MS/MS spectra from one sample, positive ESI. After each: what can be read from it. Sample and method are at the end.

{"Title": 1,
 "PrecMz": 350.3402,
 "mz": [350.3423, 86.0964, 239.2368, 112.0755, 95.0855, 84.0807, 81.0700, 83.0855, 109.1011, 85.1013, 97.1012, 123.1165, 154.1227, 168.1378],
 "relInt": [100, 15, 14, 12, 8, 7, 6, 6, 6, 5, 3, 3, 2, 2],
 "assignment": ["C23H44NO+ precursor", "C5H12N+", "C16H31O+ (C7H13N lost)", "C6H10NO+", "C7H11+", "C5H10N+", "C6H9+", "C6H11+", "C8H13+", "C6H13+", "C7H13+", "C9H15+", "C9H16NO+ (C14H28 lost)", "C10H18NO+ (C13H26 lost)"]}
Call: Probably FA 18:1 amide of piperidine, C23H43NO, as [M+H]+. A better scan would help confirm this. Elutes at 7.4 min.

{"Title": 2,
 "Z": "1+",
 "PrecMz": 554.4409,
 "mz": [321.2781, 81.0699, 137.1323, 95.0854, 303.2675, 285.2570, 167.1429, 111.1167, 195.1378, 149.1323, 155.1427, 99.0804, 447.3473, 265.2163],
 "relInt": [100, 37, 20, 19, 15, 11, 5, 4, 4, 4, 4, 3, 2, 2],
 "assignment": ["C21H37O2+", "C6H9+", "C10H17+", "C7H11+", "C21H35O+", "C21H33+", "C11H19O+", "C8H15+", "C12H19O2+", "", "", "", "", ""]}
Call: Ion formula probably C32H60NO6+. Elutes at 7.2 min.

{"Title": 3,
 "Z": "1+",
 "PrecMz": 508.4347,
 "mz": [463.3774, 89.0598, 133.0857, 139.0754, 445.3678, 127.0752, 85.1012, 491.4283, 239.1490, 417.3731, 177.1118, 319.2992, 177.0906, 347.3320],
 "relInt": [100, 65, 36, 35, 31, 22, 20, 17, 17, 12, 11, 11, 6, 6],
 "assignment": ["C29H51O4+ (C2H7N lost)", "", "", "C8H11O2+", "C29H49O3+ (C2H9NO lost)", "C7H11O2+", "C6H13+", "", "", "C28H49O2+ (C3H9NO2 lost)", "", "C22H39O+ (C9H19NO3 lost)", "C11H13O2+", "C24H43O+ (C7H15NO3 lost)"]}
Call: Ion formula probably C31H58NO4+. Elutes at 7.4 min.

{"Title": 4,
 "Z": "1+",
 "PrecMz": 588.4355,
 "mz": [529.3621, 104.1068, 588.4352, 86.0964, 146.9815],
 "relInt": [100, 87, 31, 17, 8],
 "assignment": ["C27H55NaO6P+ (C3H9N lost)", "C5H14NO+", "C30H64NNaO6P+ precursor", "C5H12N+", "C2H5NaO4P+"]}
Call: Probably LPC O-22:0, C30H64NO6P, as [M+Na]+. Elutes at 7.1 min.

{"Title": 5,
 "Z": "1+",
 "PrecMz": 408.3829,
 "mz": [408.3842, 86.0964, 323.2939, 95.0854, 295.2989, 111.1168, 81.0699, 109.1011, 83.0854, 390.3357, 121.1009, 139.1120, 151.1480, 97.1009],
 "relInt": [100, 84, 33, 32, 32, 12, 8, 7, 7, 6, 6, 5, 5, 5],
 "assignment": ["C26H50NO2+ precursor", "C5H12N+", "C21H39O2+ (C5H11N lost)", "C7H11+", "C20H39O+ (C6H11NO lost)", "C8H15+", "C6H9+", "C8H13+", "C6H11+", "", "C9H13+", "C9H15O+", "C11H19+", "C7H13+"]}
Call: Ion formula probably C26H50NO2+. Elutes at 7.2 min.

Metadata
Sample origin: Homo sapiens
Mass spectrometer: Q Exactive
This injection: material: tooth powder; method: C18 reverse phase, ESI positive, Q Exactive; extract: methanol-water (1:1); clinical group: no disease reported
Title: phase2 1000 teeth
Tags: Teeth, Stains
